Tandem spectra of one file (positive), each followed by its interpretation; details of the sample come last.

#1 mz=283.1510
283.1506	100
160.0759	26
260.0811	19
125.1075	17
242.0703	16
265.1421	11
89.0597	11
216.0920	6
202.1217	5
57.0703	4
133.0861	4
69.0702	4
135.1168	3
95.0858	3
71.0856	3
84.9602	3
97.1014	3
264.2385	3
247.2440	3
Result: Tentative composition C13H24NaO5+. This spectrum alone may not be enough to confirm it. Eluted at 2.5 min.

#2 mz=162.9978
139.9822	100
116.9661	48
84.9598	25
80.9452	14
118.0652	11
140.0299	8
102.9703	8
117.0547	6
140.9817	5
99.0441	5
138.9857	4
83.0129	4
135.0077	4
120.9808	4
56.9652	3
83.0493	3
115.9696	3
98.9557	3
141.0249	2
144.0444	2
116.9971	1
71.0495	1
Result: Likely inorganic or metal-containing ion. This scan alone may not settle the call. Confidence 0.78. Eluted at 2.5 min.

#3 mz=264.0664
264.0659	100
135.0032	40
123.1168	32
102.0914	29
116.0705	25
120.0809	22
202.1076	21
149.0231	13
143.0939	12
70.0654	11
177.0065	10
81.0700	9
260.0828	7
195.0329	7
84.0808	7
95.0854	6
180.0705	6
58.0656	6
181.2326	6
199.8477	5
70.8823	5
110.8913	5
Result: Small ions: 116.0705 C5H10NO2+, 102.0914 C5H12NO+, 84.0808 C5H10N+, 81.0700 C6H9+, 70.0654 C4H8N+, 58.0656 C3H8N+. Commonly read as 84.0808 (lysine or pipecolate immonium), 70.0654 (proline immonium), though other structures fit. Formula: undetermined. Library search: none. Eluted at 2.5 min.

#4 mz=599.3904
216.1233	100	C10H18NO4+
184.1697	62	C11H22NO+
599.3908	46	precursor
84.0808	33	C5H10N+
298.2002	26
123.1167	23	C9H15+
159.0653	20	C7H11O4+
202.1077	13	C9H16NO4+
166.1593	9	C11H20N+
302.1957	9	C15H28NO5+
285.1804	8	C14H25N2O4+
499.3017	7	C25H43N2O8+
81.0702	7	C6H9+
217.1269	4
102.0914	4
385.2715	4
242.1392	3
115.0389	3
227.1418	3
85.0650	3
128.1065	2
99.0441	2
Result: Tentative composition C31H55N2O9+. Confidence 0.67. Eluted at 2.5 min.

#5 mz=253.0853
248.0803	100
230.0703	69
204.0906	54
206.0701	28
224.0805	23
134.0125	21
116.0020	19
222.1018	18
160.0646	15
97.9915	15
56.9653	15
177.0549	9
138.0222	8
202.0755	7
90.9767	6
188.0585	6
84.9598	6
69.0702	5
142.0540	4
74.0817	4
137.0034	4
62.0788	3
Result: Reads as calcium adduct ion (CaC10H17N2O3+). Confidence 0.87. Eluted at 2.4 min.

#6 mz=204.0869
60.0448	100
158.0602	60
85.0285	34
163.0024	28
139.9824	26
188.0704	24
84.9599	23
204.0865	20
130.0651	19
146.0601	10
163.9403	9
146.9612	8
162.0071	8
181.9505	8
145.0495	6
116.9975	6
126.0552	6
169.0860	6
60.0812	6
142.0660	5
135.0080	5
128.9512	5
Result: Tentative composition C8H14NO5+. This scan alone may not settle the call. Much of the strong signal is not assigned to this ion. Eluted at 2.5 min.

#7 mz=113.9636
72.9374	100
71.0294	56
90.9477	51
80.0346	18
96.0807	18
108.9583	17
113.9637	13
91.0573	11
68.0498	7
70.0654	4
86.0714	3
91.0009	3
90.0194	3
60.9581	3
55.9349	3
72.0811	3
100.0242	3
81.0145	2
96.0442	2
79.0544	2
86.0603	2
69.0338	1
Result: Reads as iron adduct ion (FeC2H4NO+). Confidence 0.97. Eluted at 2.6 min.

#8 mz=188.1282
170.1175	100	C9H16NO2+
125.0961	38	C8H13O+
107.0855	32	C8H11+
97.1012	26	C7H13+
135.0805	23	C9H11O+
153.0911	22	C9H13O2+
142.1227	22	C8H16NO+
174.0914	20
173.0835	17
83.0857	17	C6H11+
124.1123	12	C8H14N+
84.9598	9
146.0601	9
55.0548	8	C4H7+
67.0547	8	C5H7+
152.1071	7	C9H14NO+
88.9527	7
81.0701	4	C6H9+
93.0699	4	C7H9+
145.0881	4
79.0543	4
165.9821	4
Result: Tentatively 9-amino-9-oxononanoic acid, NC(=O)CCCCCCCC(=O)O (C9H17NO3, [M+H]+). Confidence 0.56. Eluted at 2.6 min.
Structure candidates for C9H17NO3 [M+H]+, most likely first: 9-amino-9-oxononanoic acid, NC(=O)CCCCCCCC(=O)O: 0.56 | other: 0.44

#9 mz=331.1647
254.1173	100	C16H16NO2+
239.1172	30	C15H15N2O+
282.1110	18
149.0600	17	C9H9O2+
296.1278	13	C18H18NO3+
299.1387	12	C17H19N2O3+
224.1075	10	C15H14NO+
331.1651	10	precursor
239.0950	6
281.1288	4	C17H17N2O2+
255.1214	4
308.9000	3
212.1071	3
240.0999	3
260.7853	2
143.1469	2
Result: C18H23N2O4+; most likely C18H22N2O4 as [M+H]+. No structure assigned. Confidence 0.79. Eluted at 2.4 min.

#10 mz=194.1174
194.1176	100	precursor
135.0441	53	C8H7O2+
58.0656	16	C3H8N+
89.0597	3
107.0489	2	C7H7O+
136.0472	1
170.9730	1
133.0861	1
133.1013	1
84.9596	1
Result: Tentatively (4-carboxyphenyl)methyl-trimethylazanium, C[N+](C)(C)Cc1ccc(C(=O)O)cc1 (C11H16NO2, [M]+). Confidence 0.58. Eluted at 2.6 min.
Structure candidates for C11H16NO2 [M]+, most likely first: (4-carboxyphenyl)methyl-trimethylazanium, C[N+](C)(C)Cc1ccc(C(=O)O)cc1: 0.58 | (3-carboxyphenyl)methyl-trimethylazanium, C[N+](C)(C)Cc1cccc(C(=O)O)c1: 0.06 | other: 0.36

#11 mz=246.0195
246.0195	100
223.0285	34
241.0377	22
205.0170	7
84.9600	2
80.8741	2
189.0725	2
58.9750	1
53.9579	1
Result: Likely metal adduct ion. Confidence 0.77. Eluted at 2.6 min.

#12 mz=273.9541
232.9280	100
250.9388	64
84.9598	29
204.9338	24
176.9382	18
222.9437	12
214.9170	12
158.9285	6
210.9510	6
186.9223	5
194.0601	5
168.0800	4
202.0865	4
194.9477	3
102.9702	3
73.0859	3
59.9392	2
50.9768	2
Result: Likely inorganic or metal-containing ion. Confidence 0.80. Eluted at 2.5 min.

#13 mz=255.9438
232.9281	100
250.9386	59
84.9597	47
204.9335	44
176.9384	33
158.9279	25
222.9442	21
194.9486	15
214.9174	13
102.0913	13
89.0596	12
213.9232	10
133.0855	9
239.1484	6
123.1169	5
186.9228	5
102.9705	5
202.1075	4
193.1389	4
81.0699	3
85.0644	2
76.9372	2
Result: Likely inorganic or metal-containing ion. Confidence 0.80. Eluted at 2.6 min.

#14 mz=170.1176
88.9526	100
97.1012	68	C7H13+
125.0962	60	C8H13O+
107.0856	54	C8H11+
83.0858	42	C6H11+
170.1176	42	precursor
89.0710	33
124.1122	32	C8H14N+
135.0806	26	C9H11O+
79.0544	24	C6H7+
55.0547	24	C4H7+
72.0447	22	C3H6NO+
142.1225	20	C8H16NO+
106.9632	20
153.0912	16	C9H13O2+
67.0545	15	C5H7+
124.9739	14
146.9815	13
148.0184	12
93.0698	12	C7H9+
81.0700	11	C6H9+
100.1121	9	C6H14N+
Result: Ion formula C9H16NO2+; adduct and structure open. Confidence 1.00. Eluted at 2.6 min.

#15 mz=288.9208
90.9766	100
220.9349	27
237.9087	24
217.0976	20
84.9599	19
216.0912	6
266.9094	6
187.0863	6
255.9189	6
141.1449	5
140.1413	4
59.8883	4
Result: Likely inorganic or metal-containing ion. Confidence 0.80. Eluted at 2.5 min.

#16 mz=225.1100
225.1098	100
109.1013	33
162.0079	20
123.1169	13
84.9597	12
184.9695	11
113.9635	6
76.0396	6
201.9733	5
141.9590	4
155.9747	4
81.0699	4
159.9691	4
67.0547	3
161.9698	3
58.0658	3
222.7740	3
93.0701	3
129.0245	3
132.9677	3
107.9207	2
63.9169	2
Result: Ion formula C10H18NaO4+; adduct and structure open. Another ion of the same compound would help confirm this. Eluted at 2.6 min.

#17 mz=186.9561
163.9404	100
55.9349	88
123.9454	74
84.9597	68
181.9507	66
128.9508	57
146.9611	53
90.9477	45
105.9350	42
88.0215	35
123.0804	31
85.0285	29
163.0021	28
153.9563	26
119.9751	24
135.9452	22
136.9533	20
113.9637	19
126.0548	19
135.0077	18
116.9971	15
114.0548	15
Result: Likely inorganic or metal-containing ion. Confidence 0.80. Eluted at 2.4 min.

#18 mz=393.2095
393.2099	100	precursor
149.0235	14	C8H5O3+
150.0271	3
183.0675	2
203.9848	2
218.1160	2
82.1073	2
Result: [M+Na]+ of C16H34O9, probably Octaethylene glycol, OCCOCCOCCOCCOCCOCCOCCOCCO. Class: Organooxygen compounds. Another ion of the same compound would help confirm this. Confidence 0.85. Eluted at 2.5 min.

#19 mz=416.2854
70.0654	100
89.0597	91	C4H9O2+
133.0859	76	C6H13O3+
320.1614	38
371.2281	30	C16H35O9+
155.0814	28
177.1123	25	C8H17O4+
75.0265	8
377.3976	6
127.0866	6
140.0683	6
361.9972	6
88.9804	5
152.9085	5
Result: Tentative composition C18H42NO9+. This scan alone may not settle the call. Confidence 0.82. Eluted at 2.5 min.

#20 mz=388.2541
89.0597	100	C4H9O2+
133.0859	60	C6H13O3+
371.2283	19	C16H35O9+
177.1121	16	C8H17O4+
87.0440	3
107.0700	2
327.2027	2
283.1748	2
134.0894	2
221.1389	2
90.0631	2
131.0704	2
Result: [M+NH4]+ of C16H34O9, probably Octaethylene glycol, OCCOCCOCCOCCOCCOCCOCCOCCO. Class: Organooxygen compounds. Confidence 0.73. Eluted at 2.5 min.
Structure candidates for C16H34O9 [M+NH4]+, most likely first: Octaethylene glycol, OCCOCCOCCOCCOCCOCCOCCOCCO: 0.73 | other: 0.27

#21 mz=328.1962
117.0546	100	C5H9O3+
89.0598	30	C4H9O2+
133.0861	20	C6H13O3+
59.0495	19	C3H7O+
311.1698	14	C13H27O8+
161.0809	11	C7H13O4+
177.1125	5	C8H17O4+
Result: [M+NH4]+ of C13H26O8, probably COC(=O)COCCOCCOCCOCCOCCO. Confidence 0.72. Eluted at 2.5 min.
Structure candidates for C13H26O8 [M+NH4]+, most likely first: COC(=O)COCCOCCOCCOCCOCCO: 0.72 | other: 0.28

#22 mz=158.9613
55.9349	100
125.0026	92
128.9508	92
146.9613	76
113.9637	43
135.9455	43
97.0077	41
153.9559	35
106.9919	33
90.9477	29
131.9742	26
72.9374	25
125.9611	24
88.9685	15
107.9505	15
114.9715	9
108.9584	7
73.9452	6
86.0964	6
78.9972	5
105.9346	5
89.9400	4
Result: Likely inorganic or metal-containing ion. Confidence 0.80. Eluted at 2.6 min.
